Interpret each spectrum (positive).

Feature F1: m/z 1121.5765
strong (>30%): 439.357 [C30H47O2+] 421.346 [C30H45O+]
medium (5-30%): 457.366 [C30H49O3+] 409.346 [C29H45O+] 403.336 [C30H43+] 381.314 [C27H41O+] 363.306 [C27H39+] 233.190 [C16H25O+] 219.174 [C15H23O+] 217.194 215.180 [C16H23+] 207.175 [C14H23O+] 205.159 [C14H21O+] 203.179 [C15H23+] 201.164 [C15H21+] 189.164 [C14H21+] 177.163 [C13H21+] 175.148 [C13H19+] 163.060 [C6H11O5+] 161.133 [C12H17+] 149.133 [C11H17+] 147.065 [C6H11O4+] 141.018 [C6H5O4+] 135.117 [C10H15+] 129.055 [C6H9O3+] 111.045 [C6H7O2+] 109.101 [C8H13+] 85.029 [C4H5O2+]
What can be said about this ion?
[M+H]+ of C54H88O24; a weak lead is CC1OC(OC2C(OC3C(OC4CCC5(C)C(CCC6(C)C5CC=C5C7CC(C)(C)C(O)C(OC8OC(CO)C(O)C(O)C8O)C7(C)CCC56C)C4(C)CO)OC(C(=O)O)C(O)C3O)OC(CO)C(O)C2O)C(O)C(O)C1O or something close to it. Likely class: Prenol lipids. It comes off at 5.1 min.

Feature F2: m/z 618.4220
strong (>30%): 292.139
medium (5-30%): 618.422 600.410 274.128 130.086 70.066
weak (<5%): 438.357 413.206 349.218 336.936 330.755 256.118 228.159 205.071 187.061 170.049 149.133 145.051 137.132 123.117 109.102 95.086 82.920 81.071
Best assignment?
Ranked ion formulas (unconfirmed): C32H60NO10+, score 0.88. Top candidate: [M+H]+ of C32H59NO10. Assuming C32H60NO10+: main product ions: 600.410 C32H58NO9+, 292.139 C12H22NO7+, 274.128 C12H20NO6+, 256.118 C12H18NO5+, 130.086 C6H12NO2+, 109.102 C8H13+, 70.066 C4H8N+. Mass differences fit H2O to 600.410. It comes off at 5.2 min.

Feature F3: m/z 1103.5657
strong (>30%): 455.351 [C30H47O3+] 437.341 [C30H45O2+] 419.330 [C30H43O+] 129.055 [C6H9O3+] 85.029 [C4H5O2+]
medium (5-30%): 670.580 595.365 583.397 407.329 401.319 [C30H41+] 379.299 [C27H39O+] 336.949 305.086 [C12H17O9+] 231.175 [C16H23O+] 221.190 [C15H25O+] 203.179 [C15H23+] 189.164 [C14H21+] 177.164 [C13H21+] 175.148 [C13H19+] 163.149 [C12H19+] 163.060 [C6H11O5+] 159.029 [C6H7O5+] 147.066 [C6H11O4+] 145.049 [C6H9O4+] 141.018 [C6H5O4+] 111.081 [C7H11O+] 111.044 [C6H7O2+] 95.086 [C7H11+]
Annotation?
[M+H]+ of C54H86O23; a weak lead is CC1OC(OC2C(OC3C(OC4CCC5(C)C(CCC6(C)C5CC=C5C7CC(C)(C)CC(OC8OC(C)C(O)C(O)C8O)C7(C)CC(=O)C56C)C4(C)CO)OC(C(=O)O)C(O)C3O)OC(CO)C(O)C2O)C(O)C(O)C1O or something close to it. It comes off at 5.2 min.
Possible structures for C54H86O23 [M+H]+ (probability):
CC1OC(OC2C(OC3C(OC4CCC5(C)C(CCC6(C)C5CC=C5C7CC(C)(C)CC(OC8OC(C)C(O)C(O)C8O)C7(C)CC(=O)C56C)C4(C)CO)OC(C(=O)O)C(O)C3O)OC(CO)C(O)C2O)C(O)C(O)C1O (0.19)
CC1OC(OC2C(OC3CCC4(C)C(CCC5(C)C4CCC46OCC7(CCC(C)(C)CC74)C(=O)CC56C)C3(C)C)OC(C(=O)O)C(OC3OC(CO)C(O)C(OC4OC(CO)C(O)C(O)C4O)C3O)C2O)C(O)C(O)C1O (0.05)
CC1OC(OC2C(OC3C(OC4CCC5(C)C(CCC6(C)C5CC=C5C7CC(C)(C)C(OC8OC(C)C(O)C(O)C8O)CC7(C)CCC56C)C4(C)CO)OC(C(=O)O)C(O)C3O)OC(C(=O)O)C(O)C2O)C(O)C(O)C1O (0.04)
other (0.72)

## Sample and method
Organism: Dalea mollis
Mass spectrometer: Orbitrap Fusion
Sample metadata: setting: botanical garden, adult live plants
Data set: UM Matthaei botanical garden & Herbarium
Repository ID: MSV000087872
